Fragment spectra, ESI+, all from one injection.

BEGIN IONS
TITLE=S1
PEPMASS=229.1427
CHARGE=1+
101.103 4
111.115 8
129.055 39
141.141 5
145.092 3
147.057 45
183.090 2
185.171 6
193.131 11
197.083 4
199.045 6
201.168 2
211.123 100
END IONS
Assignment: Best ion formula, uncertain: C12H21O4+. This scan alone may not settle the call. Much of the strong signal is not assigned to this ion. Retention time: 8.5 min.

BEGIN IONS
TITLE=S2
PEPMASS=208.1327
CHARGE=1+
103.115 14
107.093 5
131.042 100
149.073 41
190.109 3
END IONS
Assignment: Best ion formula, uncertain: C12H18NO2+. This scan alone may not settle the call. Much of the strong signal is not assigned to this ion. Retention time: 8.5 min.

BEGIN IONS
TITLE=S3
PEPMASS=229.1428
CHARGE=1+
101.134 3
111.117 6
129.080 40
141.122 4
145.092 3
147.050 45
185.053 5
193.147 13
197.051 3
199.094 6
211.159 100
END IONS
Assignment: Best ion formula, uncertain: C12H21O4+. This scan alone may not settle the call. Much of the strong signal is not assigned to this ion. Retention time: 8.5 min.

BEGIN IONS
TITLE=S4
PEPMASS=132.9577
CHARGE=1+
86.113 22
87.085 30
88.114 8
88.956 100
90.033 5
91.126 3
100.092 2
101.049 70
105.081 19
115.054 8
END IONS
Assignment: Likely inorganic or metal-containing ion. This scan alone may not settle the call. Estimated probability 0.71. Retention time: 8.5 min.

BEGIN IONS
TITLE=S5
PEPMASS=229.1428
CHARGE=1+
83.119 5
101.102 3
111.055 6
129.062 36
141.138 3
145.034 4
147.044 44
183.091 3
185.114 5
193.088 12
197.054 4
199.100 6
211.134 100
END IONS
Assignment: Best ion formula, uncertain: C12H21O4+. This scan alone may not settle the call. Estimated probability 0.66. Retention time: 8.5 min.
Peaks:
211.134 = C12H19O3+ (H2O lost)

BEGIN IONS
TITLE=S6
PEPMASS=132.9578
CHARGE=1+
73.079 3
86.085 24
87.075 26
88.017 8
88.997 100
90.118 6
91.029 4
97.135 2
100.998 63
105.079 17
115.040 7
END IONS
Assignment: Likely inorganic or metal-containing ion. This scan alone may not settle the call. Estimated probability 0.73. Retention time: 8.5 min.

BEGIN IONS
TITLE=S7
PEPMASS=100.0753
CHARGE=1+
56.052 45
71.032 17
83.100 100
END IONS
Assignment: Composition C5H10NO+; not identified further. This scan alone may not settle the call. Much of the strong signal is not assigned to this ion. Retention time: 8.5 min.

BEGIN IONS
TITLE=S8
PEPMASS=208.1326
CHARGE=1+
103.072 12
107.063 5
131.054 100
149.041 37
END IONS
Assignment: Best ion formula, uncertain: C12H18NO2+. This scan alone may not settle the call. Much of the strong signal is not assigned to this ion. Retention time: 8.5 min.

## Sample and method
Organism or sample type: Homo sapiens
MS platform: LTQ Orbitrap Velos (Thermo Scientific)
Material: maternal plasma
Study: MetaboLights MTBLS146 - GNPS Pregnancy-Induced Metabolic Phenotype Variations in Maternal Plasma
Tags: Homo sapiens
